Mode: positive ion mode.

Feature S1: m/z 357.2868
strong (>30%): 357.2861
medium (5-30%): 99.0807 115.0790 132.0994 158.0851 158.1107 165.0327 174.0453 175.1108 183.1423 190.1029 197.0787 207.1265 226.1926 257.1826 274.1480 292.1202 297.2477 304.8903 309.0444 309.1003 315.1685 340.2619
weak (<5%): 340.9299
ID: Tentative composition C18H37N4O3+. This scan alone may not settle the call. Observed at 4.6 min.

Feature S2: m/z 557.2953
strong (>30%): 263.1367 360.1885 361.1962
medium (5-30%): 98.0572 116.0639 117.0752 187.1083 [C8H15N2O3+] 215.1035 [C9H15N2O4+] 215.1239 225.1377 [C15H17N2+] 228.1331 [C10H18N3O3+] 229.1505 245.1100 272.8447 281.1509 295.0715 295.1635 296.1690 [C12H26NO7+] 308.1407 [C18H18N3O2+] 312.1189 326.2078 327.2266 328.1612 341.2028 343.1978 347.6521 355.0697 393.1844 393.2251 441.1721 [C22H25N4O6+] 443.2370 456.2404 [C26H34NO6+] 496.1947 555.2819 555.7181 557.2925 [C29H41N4O7+ (precursor)]
ID: Ion C29H41N4O7+, likely [M+H]+ of C29H40N4O7; structure open. This scan alone may not settle the call. Observed at 4.5 min.

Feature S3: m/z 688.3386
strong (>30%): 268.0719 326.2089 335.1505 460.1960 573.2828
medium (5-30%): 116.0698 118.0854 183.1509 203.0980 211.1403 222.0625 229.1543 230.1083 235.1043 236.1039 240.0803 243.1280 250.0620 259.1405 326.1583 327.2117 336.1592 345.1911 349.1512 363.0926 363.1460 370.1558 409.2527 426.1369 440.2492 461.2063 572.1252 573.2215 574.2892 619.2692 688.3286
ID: Low-mass fragments fit 118.0854 C5H12NO2+, 116.0698 C5H10NO2+. Observed at 4.7 min.

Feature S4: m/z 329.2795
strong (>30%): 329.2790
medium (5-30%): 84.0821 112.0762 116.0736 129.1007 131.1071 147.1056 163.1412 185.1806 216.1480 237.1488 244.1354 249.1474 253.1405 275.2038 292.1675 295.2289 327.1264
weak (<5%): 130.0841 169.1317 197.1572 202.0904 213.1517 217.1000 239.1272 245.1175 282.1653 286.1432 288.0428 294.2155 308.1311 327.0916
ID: Tentative composition C18H37N2O3+. This scan alone may not settle the call. Observed at 4.5 min.

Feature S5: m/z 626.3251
strong (>30%): 188.0462 [C9H6N3O2+] 211.1404 [C6H19N4O4+] 229.1315 229.1529 [C11H21N2O3+] 245.1117 273.1350 301.1143 326.2063 327.2116 379.1897 415.2167 511.2454 511.2672 512.2320 [C29H30N5O4+] 512.2668 623.0273
medium (5-30%): 110.0594 [C6H8NO+] 133.0632 147.0587 199.0960 217.1256 244.1330 247.0795 247.1267 [C10H19N2O5+] 263.1041 264.1105 310.1722 311.9394 328.2133 340.1514 380.2354 398.1557 411.2000 429.2795 513.2847 583.3170
ID: Ion C31H44N7O7+, likely [M+H]+ of C31H43N7O7; structure open. This scan alone may not settle the call. Observed at 4.5 min.

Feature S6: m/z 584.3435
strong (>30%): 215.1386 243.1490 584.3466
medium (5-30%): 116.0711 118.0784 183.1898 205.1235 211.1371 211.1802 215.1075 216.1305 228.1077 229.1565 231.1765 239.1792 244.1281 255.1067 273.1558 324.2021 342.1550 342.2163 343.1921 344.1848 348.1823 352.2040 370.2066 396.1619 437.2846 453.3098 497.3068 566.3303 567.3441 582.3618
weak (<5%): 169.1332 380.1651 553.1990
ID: Losses from the precursor: H2O to 566.3303. Low-mass fragments fit 116.0711 C5H10NO2+. Observed at 4.3 min.

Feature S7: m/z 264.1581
strong (>30%): 120.0818 [C8H10N+] 166.0845 [C9H12NO2+ (loss of C6H10O)] 264.1605 [C15H22NO3+ (precursor)]
medium (5-30%): 99.0815 [C6H11O+] 167.0884 218.1487 246.1477 [C15H20NO2+ (loss of H2O)]
weak (<5%): 92.0554 103.0339 104.0539 149.0595 168.0989 223.0619 247.1456
ID: Tentatively Phe-C6:0, CCCCCC(=O)NC(Cc1ccccc1)C(=O)O (C15H21NO3, [M+H]+). Observed at 4.3 min.
Chance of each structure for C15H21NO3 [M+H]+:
  Phe-C6:0, CCCCCC(=O)NC(Cc1ccccc1)C(=O)O 64%
  2-(4-methylpentanoylamino)-3-phenylpropanoic acid, CC(C)CCC(=O)NC(Cc1ccccc1)C(=O)O 7%
  other 29%

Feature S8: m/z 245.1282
strong (>30%): 245.1292 [C14H17N2O2+ (precursor)]
medium (5-30%): 120.0798 [C8H10N+] 217.1357 [C13H17N2O+ (loss of CO)] 221.0394
weak (<5%): 115.0634
ID: [M+H]+ of C14H16N2O2; a weak lead is cyclo(L-Phe-D-Pro), O=C1NC(Cc2ccccc2)C(=O)N2CCCC12 or something close to it. Observed at 4.6 min.
Chance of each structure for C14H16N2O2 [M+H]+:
  cyclo(L-Phe-D-Pro), O=C1NC(Cc2ccccc2)C(=O)N2CCCC12 48%
  other 52%

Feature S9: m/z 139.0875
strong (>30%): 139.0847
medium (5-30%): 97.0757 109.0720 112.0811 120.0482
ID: Composition C7H11N2O+; not identified further. This scan alone may not settle the call. Observed at 4.4 min.

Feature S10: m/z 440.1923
strong (>30%): 280.1425 308.1376 440.1963 [C22H26N5O5+ (precursor)]
medium (5-30%): 167.0593 [C11H7N2+] 185.0659 [C6H9N4O3+] 195.0585 229.1503 251.1535 [C17H19N2+] 262.0913 [C11H12N5O3+] 262.1328 [C17H16N3+] 280.0747 280.1016 [C11H14N5O4+] 281.1480 309.1432 324.2303
weak (<5%): 116.0681 120.0836 127.0726 168.0638 203.0953 205.1978 213.0671 223.1001 224.0727 244.1348 261.0186 266.1253 277.1807 291.1917 310.1382 [C14H20N3O5+] 310.1945 344.1665 384.1429 390.1684 409.2443 418.9524
ID: Ion C22H26N5O5+, likely [M+H]+ of C22H25N5O5; structure open. This scan alone may not settle the call. Observed at 4.5 min.
Chance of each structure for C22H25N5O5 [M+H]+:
  CC(C)CC(NC(=O)c1cc2c(cn1)[nH]c1ccccc12)C(=O)NC(CC(N)=O)C(=O)O (in silico) 13%
  other 87%

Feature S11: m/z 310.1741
strong (>30%): 264.1682 [C14H22N3O2+ (loss of CH2O2)] 310.1731 [C15H24N3O4+ (precursor)]
medium (5-30%): 136.1116 [C9H14N+] 166.0981 [C8H12N3O+] 192.0952 193.0962 [C10H13N2O2+] 194.1038 281.1222
weak (<5%): 115.0898 150.0925 [C9H12NO+] 164.1052 [C10H14NO+] 175.0990 178.0848 [C10H12NO2+] 192.0723 193.0435 209.1309 221.1213 235.1787 [C14H23N2O+ (loss of CHNO3)] 265.1664 284.1039 307.9826
ID: Tentative composition C15H24N3O4+. This ion alone may not settle the call. Observed at 4.4 min.

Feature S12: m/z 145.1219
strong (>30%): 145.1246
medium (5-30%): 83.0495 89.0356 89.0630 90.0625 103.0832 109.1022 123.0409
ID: Losses from the precursor: 2 H2O to 109.1022. Observed at 4.6 min.

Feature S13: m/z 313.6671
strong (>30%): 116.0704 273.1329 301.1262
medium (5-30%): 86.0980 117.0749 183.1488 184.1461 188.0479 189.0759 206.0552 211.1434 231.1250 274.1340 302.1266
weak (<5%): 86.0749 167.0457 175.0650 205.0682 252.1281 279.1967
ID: Low-mass fragments fit 86.0980 C5H12N+. Observed at 4.4 min.

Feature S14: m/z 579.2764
strong (>30%): 229.1436 579.2773 [C29H40N4NaO7+ (precursor)]
medium (5-30%): 116.0594 167.1180 [C9H15N2O+] 169.1243 212.1495 216.0927 216.1291 [C7H19N3NaO3+] 217.0823 227.1029 230.1556 [C15H20NO+] 245.0706 245.0906 246.1449 255.1476 279.1348 284.0996 288.1294 [C13H19N3NaO3+] 295.0768 315.1501 327.0800 [C16H16NaO6+] 327.1950 344.1519 [C19H22NO5+] 360.1896 369.1809 392.2162 395.2691 400.2003 421.1330 [C21H22N2NaO6+] 432.2143 452.2138 478.2661 568.2538 576.3382 577.0349 577.3790
ID: Tentative composition C29H40N4NaO7+. This ion alone may not settle the call. Observed at 4.6 min.

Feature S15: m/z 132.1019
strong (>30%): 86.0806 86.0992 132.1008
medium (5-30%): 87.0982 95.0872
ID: Composition C6H14NO2+; not identified further. Possibly formed in the source. Observed at 4.3 min.

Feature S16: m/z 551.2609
strong (>30%): 280.1423 308.1356
medium (5-30%): 167.0599 [C11H7N2+] 184.1020 196.0573 [C4H10N3O6+] 213.0217 214.0634 230.1158 244.0840 244.1219 [C5H18N5O6+] 263.1362 281.1436 309.1428 310.1406 324.1059 337.2184 365.1895 534.2355 [C28H32N5O6+ (loss of NH3)]
weak (<5%): 104.0527 147.0694 183.1498 [C10H19N2O+] 185.0488 185.0654 212.0773 [C7H10N5O3+] 212.1045 221.1153 224.0888 229.1383 [C8H17N6O2+] 243.9133 387.1794 399.2038 410.2936 423.2514 424.2182 439.1964 [C23H27N4O5+] 511.6212
ID: Ion C28H35N6O6+, likely [M+H]+ of C28H34N6O6; structure open. This scan alone may not settle the call. Observed at 4.5 min.

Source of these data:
Sample origin: Staphylococcus epidermidis
MS platform: maXis
Material: bacterial culture supernatant extract
Setting: healthy human skin isolate
Extract: methanol
Medium: Tryptic Soy Broth
Data set: Staphylococcus healthy skin isolates
Repository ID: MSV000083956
